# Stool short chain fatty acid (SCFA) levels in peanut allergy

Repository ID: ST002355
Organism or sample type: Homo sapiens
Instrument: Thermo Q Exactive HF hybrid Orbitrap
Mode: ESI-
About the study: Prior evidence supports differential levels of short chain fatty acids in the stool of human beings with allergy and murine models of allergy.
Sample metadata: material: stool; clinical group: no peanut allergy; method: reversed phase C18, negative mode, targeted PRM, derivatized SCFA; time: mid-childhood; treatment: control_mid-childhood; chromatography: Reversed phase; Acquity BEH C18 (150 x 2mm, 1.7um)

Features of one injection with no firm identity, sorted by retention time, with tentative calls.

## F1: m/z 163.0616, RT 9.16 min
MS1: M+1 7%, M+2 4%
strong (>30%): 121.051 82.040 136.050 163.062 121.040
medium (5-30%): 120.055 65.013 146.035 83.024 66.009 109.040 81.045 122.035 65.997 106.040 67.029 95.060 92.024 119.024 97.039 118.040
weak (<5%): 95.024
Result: Ion formula probably C7H7N4O-. This spectrum alone may not be enough to confirm it.
Peak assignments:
- 163.062 precursor
- 146.035 C7H4N3O-
- 136.050 C6H6N3O-
- 122.035 C5H4N3O-
- 121.051 C5H5N4-
- 121.040 C6H5N2O-
- 120.055 C6H6N3-
- 118.040 C6H4N3-
- 109.040 C5H5N2O-
- 106.040 C5H4N3-
- 97.039 C4H5N2O-
- 95.060 C5H7N2-
- 95.024 C4H3N2O-
- 83.024 C3H3N2O-
- 82.040 C3H4N3-
- 81.045 C4H5N2-
- 67.029 C3H3N2-
- 65.997 C3NO-
- 65.013 C3HN2-

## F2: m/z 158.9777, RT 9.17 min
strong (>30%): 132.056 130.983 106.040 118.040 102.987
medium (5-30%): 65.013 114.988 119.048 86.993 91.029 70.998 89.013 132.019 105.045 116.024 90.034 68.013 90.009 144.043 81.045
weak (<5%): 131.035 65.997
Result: Likely magnesium adduct ion: MgC2N4O2Na-. The spectrum may be mixed.

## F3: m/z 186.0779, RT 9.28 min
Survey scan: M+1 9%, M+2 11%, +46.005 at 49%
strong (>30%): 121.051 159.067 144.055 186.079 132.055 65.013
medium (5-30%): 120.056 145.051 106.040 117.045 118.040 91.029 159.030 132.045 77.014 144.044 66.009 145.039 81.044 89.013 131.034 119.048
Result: Ion formula probably C9H8N5-. This ion alone may not settle the call.
Peak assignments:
- 186.079 precursor
- 159.067 C8H7N4-
- 145.051 C7H5N4-
- 144.055 C8H6N3-
- 121.051 C5H5N4-
- 120.056 C6H6N3-
- 118.040 C6H4N3-
- 117.045 C7H5N2-
- 106.040 C5H4N3-
- 77.014 C4HN2-

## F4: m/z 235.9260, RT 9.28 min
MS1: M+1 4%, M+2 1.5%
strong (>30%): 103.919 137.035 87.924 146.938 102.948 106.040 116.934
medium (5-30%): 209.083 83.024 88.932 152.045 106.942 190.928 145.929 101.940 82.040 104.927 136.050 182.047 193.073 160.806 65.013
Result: Likely inorganic or metal-containing ion.

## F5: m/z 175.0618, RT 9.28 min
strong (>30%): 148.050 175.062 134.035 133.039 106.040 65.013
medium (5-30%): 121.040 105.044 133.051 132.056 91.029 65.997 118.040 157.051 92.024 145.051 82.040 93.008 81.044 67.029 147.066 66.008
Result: Ion formula probably C7H11O5-. Some main peaks are unassigned, so the spectrum may be mixed. The spectrum may be mixed.

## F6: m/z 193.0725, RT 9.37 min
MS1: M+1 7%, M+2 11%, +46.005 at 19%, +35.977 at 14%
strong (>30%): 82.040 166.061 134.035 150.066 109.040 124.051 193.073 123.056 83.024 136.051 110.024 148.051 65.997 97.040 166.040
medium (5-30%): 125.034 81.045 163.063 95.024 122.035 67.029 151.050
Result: Mass differences fit HCN to 166.061, CH2O to 163.063, HNCO to 150.066, CH3NO to 148.051. By mass alone: 148.051 C7H6N3O-, 136.051 C6H6N3O-, 123.056 C6H7N2O-, 110.024 C5H4NO2-.

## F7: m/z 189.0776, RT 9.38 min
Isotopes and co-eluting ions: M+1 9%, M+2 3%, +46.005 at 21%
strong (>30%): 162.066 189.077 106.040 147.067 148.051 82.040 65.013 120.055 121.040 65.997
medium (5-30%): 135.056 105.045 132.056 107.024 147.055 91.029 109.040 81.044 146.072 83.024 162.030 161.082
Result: Mass differences fit HCN to 162.066, CO to 161.082, C2H2O to 147.067, HNCO to 146.072. By mass alone: 161.082 C8H9N4-, 147.067 C7H7N4-, 146.072 C8H8N3-, 132.056 C7H6N3-, 121.040 C6H5N2O-.

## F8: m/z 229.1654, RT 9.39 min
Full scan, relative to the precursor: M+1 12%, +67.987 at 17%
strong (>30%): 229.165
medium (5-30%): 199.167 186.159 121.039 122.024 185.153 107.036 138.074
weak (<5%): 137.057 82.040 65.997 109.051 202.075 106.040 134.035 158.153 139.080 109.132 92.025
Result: Mass differences fit HNCO to 186.159.

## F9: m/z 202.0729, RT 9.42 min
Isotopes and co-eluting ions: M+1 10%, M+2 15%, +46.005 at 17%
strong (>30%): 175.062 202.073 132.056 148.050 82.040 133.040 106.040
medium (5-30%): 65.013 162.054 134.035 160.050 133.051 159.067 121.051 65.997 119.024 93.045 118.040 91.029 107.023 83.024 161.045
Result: Ion formula probably C9H8N5O-.
Peak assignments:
- 202.073 precursor
- 175.062 C8H7N4O-
- 162.054 C7H6N4O-•
- 159.067 C8H7N4-
- 148.050 C7H6N3O-
- 134.035 C6H4N3O-
- 133.051 C6H5N4-
- 133.040 C7H5N2O-
- 132.056 C7H6N3-
- 121.051 C5H5N4-
- 118.040 C6H4N3-
- 106.040 C5H4N3-
- 93.045 C5H5N2-
- 91.029 C5H3N2-
- 83.024 C3H3N2O-
- 82.040 C3H4N3-
- 65.997 C3NO-

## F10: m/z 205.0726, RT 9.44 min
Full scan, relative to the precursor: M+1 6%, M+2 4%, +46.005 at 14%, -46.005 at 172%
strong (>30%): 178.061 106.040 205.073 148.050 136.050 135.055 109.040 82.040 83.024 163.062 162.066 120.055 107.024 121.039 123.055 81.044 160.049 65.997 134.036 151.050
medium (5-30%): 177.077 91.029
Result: Ion formula probably C9H9N4O2-. May be an in-source fragment.
Peak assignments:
- 205.073 precursor
- 178.061 C8H8N3O2-
- 177.077 C8H9N4O-
- 163.062 C7H7N4O-
- 162.066 C8H8N3O-
- 151.050 C7H7N2O2-
- 148.050 C7H6N3O-
- 136.050 C6H6N3O-
- 135.055 C7H7N2O-
- 134.036 C6H4N3O-
- 123.055 C6H7N2O-
- 121.039 C6H5N2O-
- 120.055 C6H6N3-
- 109.040 C5H5N2O-
- 107.024 C5H3N2O-
- 106.040 C5H4N3-
- 83.024 C3H3N2O-
- 82.040 C3H4N3-
- 65.997 C3NO-

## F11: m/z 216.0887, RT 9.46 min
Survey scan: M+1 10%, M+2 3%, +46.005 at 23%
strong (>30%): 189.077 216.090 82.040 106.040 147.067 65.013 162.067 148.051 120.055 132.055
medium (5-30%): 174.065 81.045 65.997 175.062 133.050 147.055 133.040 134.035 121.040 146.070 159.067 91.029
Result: Mass differences fit HCN to 189.077. By mass alone: 159.067 C8H7N4-, 148.051 C7H6N3O-, 147.067 C7H7N4-, 133.050 C5H9O4-, 133.040 C7H5N2O-.

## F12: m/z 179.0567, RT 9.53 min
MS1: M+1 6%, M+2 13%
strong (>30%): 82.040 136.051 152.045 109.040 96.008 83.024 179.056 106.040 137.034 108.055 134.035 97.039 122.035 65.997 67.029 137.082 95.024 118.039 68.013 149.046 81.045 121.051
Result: Mass differences fit HCN to 152.045, CH2O to 149.046, HNCO to 136.051, CH3NO to 134.035. By mass alone: 149.046 C6H5N4O-, 122.035 C5H4N3O-, 121.051 C4H9O4-.

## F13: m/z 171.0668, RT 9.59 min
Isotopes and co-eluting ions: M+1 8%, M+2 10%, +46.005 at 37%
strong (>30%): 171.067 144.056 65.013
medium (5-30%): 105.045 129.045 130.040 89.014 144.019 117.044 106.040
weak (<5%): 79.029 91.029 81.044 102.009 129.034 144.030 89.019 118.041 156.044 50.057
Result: Ion formula probably C9H7N4-. This ion alone may not settle the call.
Peak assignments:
- 171.067 precursor
- 144.056 C8H6N3-
- 130.040 C7H4N3-
- 129.045 C8H5N2-
- 117.044 C7H5N2-
- 105.045 C6H5N2-
- 91.029 C5H3N2-

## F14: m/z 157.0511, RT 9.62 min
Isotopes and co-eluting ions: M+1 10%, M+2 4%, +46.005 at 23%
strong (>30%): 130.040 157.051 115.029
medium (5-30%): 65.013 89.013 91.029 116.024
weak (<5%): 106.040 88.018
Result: Ion C8H5N4-, likely [M-H]- of C8H6N4; structure open.
Peak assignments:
- 157.051 precursor
- 130.040 C7H4N3-
- 91.029 C5H3N2-

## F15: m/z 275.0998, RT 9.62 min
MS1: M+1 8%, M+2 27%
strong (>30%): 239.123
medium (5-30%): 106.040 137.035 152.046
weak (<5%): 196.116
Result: Mass differences fit HCl to 239.123. By mass alone: 152.046 C6H6N3O2-, 137.035 C6H5N2O2-.

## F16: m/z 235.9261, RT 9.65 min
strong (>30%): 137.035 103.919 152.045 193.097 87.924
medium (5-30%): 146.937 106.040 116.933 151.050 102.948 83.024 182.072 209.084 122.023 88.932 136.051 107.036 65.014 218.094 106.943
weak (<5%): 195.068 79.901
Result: Likely inorganic or metal-containing ion. The spectrum may be mixed.

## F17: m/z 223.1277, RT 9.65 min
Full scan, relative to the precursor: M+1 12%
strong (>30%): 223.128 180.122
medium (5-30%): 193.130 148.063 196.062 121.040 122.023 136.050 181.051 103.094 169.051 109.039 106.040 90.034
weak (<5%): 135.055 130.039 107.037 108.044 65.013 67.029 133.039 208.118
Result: Mass differences fit HNCO to 180.122.

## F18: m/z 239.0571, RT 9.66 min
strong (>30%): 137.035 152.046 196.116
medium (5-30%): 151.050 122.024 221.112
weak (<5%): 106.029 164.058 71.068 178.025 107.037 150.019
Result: By mass alone: 122.024 C6H4NO2-. The spectrum may be mixed.

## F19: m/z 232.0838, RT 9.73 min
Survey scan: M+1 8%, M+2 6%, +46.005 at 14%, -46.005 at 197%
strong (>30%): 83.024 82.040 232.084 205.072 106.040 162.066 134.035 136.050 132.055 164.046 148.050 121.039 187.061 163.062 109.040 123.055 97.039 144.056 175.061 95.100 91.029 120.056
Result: Ion formula probably C10H10N5O2-.
Peak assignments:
- 232.084 precursor
- 205.072 C9H9N4O2-
- 187.061 C9H7N4O-
- 175.061 C8H7N4O-
- 164.046 C7H6N3O2-
- 163.062 C7H7N4O-
- 162.066 C8H8N3O-
- 148.050 C7H6N3O-
- 144.056 C8H6N3-
- 136.050 C6H6N3O-
- 134.035 C6H4N3O-
- 121.039 C6H5N2O-
- 120.056 C6H6N3-
- 109.040 C5H5N2O-
- 106.040 C5H4N3-
- 91.029 C5H3N2-
- 83.024 C3H3N2O-
- 82.040 C3H4N3-

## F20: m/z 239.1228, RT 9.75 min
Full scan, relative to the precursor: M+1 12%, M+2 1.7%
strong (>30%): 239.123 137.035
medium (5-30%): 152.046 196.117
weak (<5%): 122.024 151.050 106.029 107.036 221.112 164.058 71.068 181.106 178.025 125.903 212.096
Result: Mass differences fit HNCO to 196.117.

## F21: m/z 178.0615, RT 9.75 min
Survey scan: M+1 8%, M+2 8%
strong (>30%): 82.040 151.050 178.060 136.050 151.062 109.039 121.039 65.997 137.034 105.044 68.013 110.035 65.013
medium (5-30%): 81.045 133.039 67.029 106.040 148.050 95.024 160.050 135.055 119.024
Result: Mass differences fit HCN to 151.050, CH2O to 148.050, C2H2O to 136.050, CH3NO to 133.039.

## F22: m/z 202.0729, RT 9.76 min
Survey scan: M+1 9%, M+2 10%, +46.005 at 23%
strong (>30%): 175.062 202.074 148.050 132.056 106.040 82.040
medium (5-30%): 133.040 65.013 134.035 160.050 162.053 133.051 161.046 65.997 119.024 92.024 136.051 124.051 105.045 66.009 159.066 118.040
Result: Mass differences fit HCN to 175.062, HNCO to 159.066. By mass alone: 134.035 C6H4N3O-, 124.051 C5H6N3O-.
